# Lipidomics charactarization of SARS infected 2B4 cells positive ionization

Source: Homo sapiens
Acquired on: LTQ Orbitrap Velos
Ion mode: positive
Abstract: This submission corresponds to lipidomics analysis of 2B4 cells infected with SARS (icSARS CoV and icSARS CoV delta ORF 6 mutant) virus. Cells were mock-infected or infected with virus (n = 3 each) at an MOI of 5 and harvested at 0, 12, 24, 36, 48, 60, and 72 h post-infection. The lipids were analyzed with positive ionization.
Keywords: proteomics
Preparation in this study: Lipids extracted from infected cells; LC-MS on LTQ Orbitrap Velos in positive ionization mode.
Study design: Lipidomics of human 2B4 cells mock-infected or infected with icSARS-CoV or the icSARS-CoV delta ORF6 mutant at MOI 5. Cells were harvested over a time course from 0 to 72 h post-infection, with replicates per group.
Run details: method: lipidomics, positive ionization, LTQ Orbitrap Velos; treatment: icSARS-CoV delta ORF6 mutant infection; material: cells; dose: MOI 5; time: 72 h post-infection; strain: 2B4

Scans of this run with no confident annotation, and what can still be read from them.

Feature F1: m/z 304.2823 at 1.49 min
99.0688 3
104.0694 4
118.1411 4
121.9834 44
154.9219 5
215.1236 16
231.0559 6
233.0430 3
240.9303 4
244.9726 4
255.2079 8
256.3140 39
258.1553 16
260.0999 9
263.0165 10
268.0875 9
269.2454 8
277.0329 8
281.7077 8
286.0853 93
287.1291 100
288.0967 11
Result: The ion is C17H38NO3+. This scan alone may not settle the call. Some main peaks are unassigned, so the spectrum may be mixed.

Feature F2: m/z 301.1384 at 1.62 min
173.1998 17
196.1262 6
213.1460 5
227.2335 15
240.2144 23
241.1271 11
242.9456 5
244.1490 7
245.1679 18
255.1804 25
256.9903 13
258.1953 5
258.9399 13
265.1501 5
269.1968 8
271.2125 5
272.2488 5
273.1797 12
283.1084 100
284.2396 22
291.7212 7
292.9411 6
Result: Tentative composition C16H22NaO4+. Some main peaks are unassigned, so the spectrum may be mixed.

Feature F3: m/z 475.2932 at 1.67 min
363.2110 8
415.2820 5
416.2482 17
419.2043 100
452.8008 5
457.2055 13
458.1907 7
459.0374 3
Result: Tentative composition C28H44O4P+. This scan alone may not settle the call. Some main peaks are unassigned, so the spectrum may be mixed.

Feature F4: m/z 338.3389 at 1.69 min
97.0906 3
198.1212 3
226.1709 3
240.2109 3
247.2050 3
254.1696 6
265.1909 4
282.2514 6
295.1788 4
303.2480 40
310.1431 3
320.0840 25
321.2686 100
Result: The ion is C22H44NO+. This scan alone may not settle the call. Some main peaks are unassigned, so the spectrum may be mixed.

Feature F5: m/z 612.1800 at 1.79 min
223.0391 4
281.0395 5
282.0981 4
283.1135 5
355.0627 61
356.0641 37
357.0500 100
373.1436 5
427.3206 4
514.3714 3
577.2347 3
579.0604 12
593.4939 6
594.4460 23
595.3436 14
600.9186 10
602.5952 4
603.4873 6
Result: Likely siloxane background ion. This scan alone may not settle the call.

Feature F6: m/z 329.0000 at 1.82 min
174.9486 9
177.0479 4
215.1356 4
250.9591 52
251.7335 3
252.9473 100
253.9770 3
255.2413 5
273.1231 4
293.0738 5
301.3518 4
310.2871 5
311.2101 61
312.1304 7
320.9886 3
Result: Likely inorganic or metal-containing ion. This scan alone may not settle the call.

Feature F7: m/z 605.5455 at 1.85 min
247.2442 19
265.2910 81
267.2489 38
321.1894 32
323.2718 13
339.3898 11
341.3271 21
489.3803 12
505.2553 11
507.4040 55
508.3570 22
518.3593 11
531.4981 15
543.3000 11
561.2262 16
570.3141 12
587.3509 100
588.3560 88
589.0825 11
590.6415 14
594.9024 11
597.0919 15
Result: The ion is C39H73O4+. This scan alone may not settle the call.

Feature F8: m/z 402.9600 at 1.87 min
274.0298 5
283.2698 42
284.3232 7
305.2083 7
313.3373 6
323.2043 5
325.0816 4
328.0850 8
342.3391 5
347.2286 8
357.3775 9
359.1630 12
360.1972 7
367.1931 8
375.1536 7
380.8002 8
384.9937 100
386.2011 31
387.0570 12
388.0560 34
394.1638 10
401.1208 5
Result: Likely inorganic or metal-containing ion. This scan alone may not settle the call.

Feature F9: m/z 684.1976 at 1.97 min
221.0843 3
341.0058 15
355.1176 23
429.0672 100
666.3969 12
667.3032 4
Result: Likely siloxane background ion. This scan alone may not settle the call.

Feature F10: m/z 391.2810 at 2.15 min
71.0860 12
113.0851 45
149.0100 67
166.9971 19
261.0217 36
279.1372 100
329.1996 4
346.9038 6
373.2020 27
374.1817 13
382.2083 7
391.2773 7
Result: Tentative composition C24H39O4+. This scan alone may not settle the call. Some main peaks are unassigned, so the spectrum may be mixed.

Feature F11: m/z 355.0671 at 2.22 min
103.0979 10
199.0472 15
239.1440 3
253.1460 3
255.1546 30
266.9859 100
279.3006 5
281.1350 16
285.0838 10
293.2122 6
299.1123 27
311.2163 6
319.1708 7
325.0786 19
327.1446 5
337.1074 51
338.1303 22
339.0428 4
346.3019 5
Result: Likely siloxane background ion. This scan alone may not settle the call.

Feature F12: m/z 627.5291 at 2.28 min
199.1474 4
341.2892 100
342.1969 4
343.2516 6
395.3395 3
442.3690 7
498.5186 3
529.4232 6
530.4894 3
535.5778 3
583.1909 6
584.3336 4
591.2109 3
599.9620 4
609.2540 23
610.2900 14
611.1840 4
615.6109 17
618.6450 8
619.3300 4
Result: Tentative composition C41H71O4+. Some main peaks are unassigned, so the spectrum may be mixed.

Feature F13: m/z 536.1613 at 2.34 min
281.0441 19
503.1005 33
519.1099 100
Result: Likely siloxane background ion. This scan alone may not settle the call.

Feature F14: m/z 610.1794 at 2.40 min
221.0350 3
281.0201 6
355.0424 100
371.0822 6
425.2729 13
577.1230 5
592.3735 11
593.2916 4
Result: Likely siloxane background ion. This scan alone may not settle the call.

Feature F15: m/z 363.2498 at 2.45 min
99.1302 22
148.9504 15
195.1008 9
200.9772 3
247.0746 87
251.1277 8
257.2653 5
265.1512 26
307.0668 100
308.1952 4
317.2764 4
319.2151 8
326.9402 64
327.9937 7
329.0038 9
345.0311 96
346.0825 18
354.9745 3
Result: Tentative composition C22H35O4+. Some main peaks are unassigned, so the spectrum may be mixed.

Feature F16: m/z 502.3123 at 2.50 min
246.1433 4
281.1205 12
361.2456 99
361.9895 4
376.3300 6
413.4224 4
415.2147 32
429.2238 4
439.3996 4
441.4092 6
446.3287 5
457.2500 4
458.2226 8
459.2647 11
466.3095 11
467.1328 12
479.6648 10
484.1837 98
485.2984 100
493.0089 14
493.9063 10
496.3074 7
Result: Tentative composition C29H44NO6+. This scan alone may not settle the call. Some main peaks are unassigned, so the spectrum may be mixed.

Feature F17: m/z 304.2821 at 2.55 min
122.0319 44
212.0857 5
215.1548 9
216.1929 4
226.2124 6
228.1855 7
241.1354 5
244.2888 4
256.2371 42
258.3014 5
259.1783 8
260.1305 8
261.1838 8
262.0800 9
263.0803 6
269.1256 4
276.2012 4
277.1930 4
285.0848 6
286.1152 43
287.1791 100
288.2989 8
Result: Tentative composition C17H38NO3+. Some main peaks are unassigned, so the spectrum may be mixed.

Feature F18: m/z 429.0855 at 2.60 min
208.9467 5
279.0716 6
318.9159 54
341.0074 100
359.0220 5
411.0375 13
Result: Likely siloxane background ion. This scan alone may not settle the call.

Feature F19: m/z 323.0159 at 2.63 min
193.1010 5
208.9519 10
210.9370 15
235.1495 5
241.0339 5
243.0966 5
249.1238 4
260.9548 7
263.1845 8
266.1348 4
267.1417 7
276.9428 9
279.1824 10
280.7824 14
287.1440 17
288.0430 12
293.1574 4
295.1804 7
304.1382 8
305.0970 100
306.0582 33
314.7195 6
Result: Tentative composition C9H13N2O7P2+. This scan alone may not settle the call.

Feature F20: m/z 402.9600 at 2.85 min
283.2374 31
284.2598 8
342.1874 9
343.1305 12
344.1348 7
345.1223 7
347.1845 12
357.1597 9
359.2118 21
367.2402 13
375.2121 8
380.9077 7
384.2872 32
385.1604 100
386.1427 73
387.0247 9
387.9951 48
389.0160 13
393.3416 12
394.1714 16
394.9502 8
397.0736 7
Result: Likely inorganic or metal-containing ion. This scan alone may not settle the call.

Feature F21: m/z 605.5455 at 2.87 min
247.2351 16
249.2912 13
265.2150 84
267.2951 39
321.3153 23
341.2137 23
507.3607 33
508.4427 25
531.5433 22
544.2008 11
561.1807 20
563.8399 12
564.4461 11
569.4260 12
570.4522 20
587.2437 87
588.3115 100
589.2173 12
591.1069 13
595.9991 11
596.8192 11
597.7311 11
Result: Tentative composition C39H73O4+.

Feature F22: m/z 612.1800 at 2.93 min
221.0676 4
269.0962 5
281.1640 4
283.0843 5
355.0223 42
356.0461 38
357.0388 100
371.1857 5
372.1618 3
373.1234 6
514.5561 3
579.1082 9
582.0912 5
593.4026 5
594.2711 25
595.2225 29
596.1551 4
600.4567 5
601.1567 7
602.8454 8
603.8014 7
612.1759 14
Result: Likely siloxane background ion. This scan alone may not settle the call.
